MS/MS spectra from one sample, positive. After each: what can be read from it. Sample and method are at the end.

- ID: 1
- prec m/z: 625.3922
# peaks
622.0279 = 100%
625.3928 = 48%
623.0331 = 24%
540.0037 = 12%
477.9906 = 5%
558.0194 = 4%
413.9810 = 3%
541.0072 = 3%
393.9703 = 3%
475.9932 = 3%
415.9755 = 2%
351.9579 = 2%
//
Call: Ion formula C32H58NaO10+; adduct and structure open. This ion alone may not settle the call. Some main peaks are unassigned, so the spectrum may be mixed. Elutes at 629 s.

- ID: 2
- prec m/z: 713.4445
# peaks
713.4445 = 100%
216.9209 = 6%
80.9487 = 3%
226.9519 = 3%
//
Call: Best ion formula, uncertain: C36H66NaO12+. This ion alone may not settle the call. Elutes at 639 s.

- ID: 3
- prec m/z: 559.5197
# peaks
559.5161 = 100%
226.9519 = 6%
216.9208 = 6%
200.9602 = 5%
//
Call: Likely inorganic or metal-containing ion. This scan alone may not settle the call. Elutes at 645 s.

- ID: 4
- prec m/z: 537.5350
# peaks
282.2794 = 100% C18H36NO+
283.2827 = 22%
299.3056 = 21% C18H39N2O+
281.2955 = 17% C18H37N2+
300.3108 = 5%
537.5345 = 3% precursor
284.2836 = 2%
//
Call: [M+H]+ of C34H68N2O2; a weak lead is N-[2-(hexadecanoylamino)ethyl]hexadecanamide, CCCCCCCCCCCCCCCC(=O)NCCNC(=O)CCCCCCCCCCCCCCC or something close to it. Likely class: Fatty Acyls. Elutes at 680 s.
Chance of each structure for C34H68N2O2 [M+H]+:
  0.68 N-[2-(hexadecanoylamino)ethyl]hexadecanamide, CCCCCCCCCCCCCCCC(=O)NCCNC(=O)CCCCCCCCCCCCCCC
  0.32 none of these

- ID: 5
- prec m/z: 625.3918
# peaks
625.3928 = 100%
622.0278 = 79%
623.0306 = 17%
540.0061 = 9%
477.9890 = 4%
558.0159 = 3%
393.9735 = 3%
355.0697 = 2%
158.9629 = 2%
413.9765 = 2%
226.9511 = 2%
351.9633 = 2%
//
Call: Best ion formula, uncertain: C32H58NaO10+. This ion alone may not settle the call. Elutes at 694 s.

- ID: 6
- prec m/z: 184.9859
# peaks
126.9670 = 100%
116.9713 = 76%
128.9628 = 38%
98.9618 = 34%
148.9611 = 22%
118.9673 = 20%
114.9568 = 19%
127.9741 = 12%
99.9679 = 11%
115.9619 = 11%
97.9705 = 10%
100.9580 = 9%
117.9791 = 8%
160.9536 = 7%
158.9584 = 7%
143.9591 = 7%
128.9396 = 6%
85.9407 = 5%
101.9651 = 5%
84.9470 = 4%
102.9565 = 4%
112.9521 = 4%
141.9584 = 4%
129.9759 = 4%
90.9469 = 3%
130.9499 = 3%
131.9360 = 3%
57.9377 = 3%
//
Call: Likely inorganic or metal-containing ion. Elutes at 732 s.

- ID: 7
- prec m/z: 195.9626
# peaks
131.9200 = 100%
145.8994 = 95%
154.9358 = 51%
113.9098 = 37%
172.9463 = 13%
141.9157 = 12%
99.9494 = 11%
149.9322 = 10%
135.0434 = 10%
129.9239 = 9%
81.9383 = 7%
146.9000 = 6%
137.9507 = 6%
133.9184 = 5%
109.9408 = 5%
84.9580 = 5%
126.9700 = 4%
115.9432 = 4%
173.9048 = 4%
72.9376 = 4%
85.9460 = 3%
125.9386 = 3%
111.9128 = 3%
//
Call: Likely inorganic or metal-containing ion. Elutes at 736 s.

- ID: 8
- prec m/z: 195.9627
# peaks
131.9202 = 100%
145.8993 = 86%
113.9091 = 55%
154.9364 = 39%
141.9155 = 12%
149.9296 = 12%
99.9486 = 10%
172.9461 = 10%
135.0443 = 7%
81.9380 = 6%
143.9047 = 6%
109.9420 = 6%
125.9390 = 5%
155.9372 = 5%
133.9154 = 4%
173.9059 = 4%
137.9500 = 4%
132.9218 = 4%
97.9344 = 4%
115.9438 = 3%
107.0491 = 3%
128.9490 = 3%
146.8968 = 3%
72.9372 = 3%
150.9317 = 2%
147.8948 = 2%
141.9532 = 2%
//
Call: Likely inorganic or metal-containing ion. Elutes at 740 s.

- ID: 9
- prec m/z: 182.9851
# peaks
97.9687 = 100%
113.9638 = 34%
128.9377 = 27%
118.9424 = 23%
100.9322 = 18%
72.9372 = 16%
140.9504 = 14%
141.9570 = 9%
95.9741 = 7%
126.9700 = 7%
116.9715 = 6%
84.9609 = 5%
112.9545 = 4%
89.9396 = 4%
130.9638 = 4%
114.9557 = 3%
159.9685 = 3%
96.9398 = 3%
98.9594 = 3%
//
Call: Likely inorganic or metal-containing ion. Elutes at 743 s.

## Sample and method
Organism or sample type: Homo sapiens
Instrument: maXis
Preparation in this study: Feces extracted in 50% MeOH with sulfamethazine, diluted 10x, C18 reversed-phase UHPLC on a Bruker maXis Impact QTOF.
Run details: clinical group: HIV infection with opioid and methamphetamine addiction; treatment: with buffer; method: C18 RP-UHPLC, Bruker maXis Impact; material: feces; extract: 50% methanol
Data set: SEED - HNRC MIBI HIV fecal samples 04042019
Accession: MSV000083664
